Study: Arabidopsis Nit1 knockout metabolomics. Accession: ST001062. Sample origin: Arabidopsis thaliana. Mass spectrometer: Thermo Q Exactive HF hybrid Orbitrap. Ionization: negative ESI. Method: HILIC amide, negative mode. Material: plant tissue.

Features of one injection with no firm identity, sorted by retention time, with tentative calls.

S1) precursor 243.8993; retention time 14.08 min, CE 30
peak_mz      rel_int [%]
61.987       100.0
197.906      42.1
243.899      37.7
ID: Likely inorganic or metal-containing ion. This scan alone may not settle the call.

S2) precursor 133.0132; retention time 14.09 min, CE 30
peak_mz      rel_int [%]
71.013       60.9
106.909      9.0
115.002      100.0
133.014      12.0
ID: The ion is C4H5O5-. This scan alone may not settle the call.
Peaks: 71.013 C3H3O2- (loss of CH2O3) | 115.002 C4H3O4- (loss of H2O) | 133.014 C4H5O5- (precursor)

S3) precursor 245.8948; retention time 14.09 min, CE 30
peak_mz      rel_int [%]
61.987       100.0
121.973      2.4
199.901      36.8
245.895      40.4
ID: Likely inorganic or metal-containing ion.

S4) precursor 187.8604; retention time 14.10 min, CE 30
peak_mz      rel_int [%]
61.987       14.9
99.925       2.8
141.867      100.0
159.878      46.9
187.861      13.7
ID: Likely inorganic or metal-containing ion.

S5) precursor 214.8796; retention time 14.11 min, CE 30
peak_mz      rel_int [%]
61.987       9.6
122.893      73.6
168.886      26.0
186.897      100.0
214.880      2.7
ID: Likely inorganic or metal-containing ion.

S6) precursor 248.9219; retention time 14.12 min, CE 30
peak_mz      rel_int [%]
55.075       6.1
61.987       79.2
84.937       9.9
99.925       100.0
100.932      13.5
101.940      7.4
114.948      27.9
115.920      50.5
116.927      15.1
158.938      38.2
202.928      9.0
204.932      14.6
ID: Likely inorganic or metal-containing ion.

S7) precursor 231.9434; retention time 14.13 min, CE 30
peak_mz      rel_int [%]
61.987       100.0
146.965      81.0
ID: Likely inorganic or metal-containing ion.

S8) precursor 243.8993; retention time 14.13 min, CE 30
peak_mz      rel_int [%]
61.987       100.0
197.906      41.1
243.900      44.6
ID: Likely inorganic or metal-containing ion. This scan alone may not settle the call.

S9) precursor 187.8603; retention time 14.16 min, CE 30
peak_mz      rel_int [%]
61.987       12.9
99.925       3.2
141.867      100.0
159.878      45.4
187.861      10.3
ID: Likely inorganic or metal-containing ion.

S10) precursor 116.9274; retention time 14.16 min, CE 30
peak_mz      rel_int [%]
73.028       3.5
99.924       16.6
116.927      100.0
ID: Likely inorganic or metal-containing ion. This scan alone may not settle the call.

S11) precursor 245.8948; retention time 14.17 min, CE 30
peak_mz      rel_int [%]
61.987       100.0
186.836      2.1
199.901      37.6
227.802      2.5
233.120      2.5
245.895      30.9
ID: Likely inorganic or metal-containing ion.

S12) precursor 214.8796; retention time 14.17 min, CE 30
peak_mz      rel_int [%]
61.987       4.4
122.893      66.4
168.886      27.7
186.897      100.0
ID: Likely inorganic or metal-containing ion.

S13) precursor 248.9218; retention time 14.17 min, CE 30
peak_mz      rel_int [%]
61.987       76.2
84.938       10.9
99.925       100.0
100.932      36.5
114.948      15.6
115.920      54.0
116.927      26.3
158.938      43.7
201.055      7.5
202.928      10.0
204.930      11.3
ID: Likely inorganic or metal-containing ion.

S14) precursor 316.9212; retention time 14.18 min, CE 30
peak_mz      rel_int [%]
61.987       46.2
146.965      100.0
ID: Likely inorganic or metal-containing ion.

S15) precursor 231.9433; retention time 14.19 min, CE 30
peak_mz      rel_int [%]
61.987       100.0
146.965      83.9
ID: Likely inorganic or metal-containing ion.

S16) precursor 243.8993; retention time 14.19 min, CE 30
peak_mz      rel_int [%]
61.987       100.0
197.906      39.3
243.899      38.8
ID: Likely inorganic or metal-containing ion. This scan alone may not settle the call.

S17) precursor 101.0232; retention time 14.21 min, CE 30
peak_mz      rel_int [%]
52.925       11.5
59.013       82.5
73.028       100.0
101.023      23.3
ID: Tentative composition C4H5O3-.
Peaks: 59.013 C2H3O2- (loss of C2H2O) | 73.028 C3H5O2- (loss of CO) | 101.023 C4H5O3- (precursor)

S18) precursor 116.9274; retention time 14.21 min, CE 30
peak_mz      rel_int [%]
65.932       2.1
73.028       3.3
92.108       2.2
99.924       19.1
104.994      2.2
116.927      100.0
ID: Likely inorganic or metal-containing ion. This scan alone may not settle the call.

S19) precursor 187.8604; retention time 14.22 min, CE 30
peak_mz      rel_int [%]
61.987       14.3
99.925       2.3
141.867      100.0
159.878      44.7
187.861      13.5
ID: Likely inorganic or metal-containing ion.

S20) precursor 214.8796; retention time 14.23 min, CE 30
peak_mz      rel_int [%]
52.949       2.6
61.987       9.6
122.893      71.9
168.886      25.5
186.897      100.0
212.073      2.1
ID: Likely inorganic or metal-containing ion.

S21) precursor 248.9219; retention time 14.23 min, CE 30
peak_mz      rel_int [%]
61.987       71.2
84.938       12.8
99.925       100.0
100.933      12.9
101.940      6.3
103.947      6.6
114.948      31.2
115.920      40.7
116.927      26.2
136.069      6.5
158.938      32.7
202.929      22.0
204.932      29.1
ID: Likely inorganic or metal-containing ion.

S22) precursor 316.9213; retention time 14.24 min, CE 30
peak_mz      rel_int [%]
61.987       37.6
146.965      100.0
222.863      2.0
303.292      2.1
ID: Likely inorganic or metal-containing ion.

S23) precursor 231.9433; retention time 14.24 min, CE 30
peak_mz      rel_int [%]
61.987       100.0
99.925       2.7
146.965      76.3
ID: Likely inorganic or metal-containing ion.

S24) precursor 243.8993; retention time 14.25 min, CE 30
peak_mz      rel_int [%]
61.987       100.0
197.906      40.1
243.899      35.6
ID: Likely inorganic or metal-containing ion. This scan alone may not settle the call.

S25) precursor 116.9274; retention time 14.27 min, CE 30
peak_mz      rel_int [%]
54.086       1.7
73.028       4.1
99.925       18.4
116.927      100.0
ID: Likely inorganic or metal-containing ion. This scan alone may not settle the call.
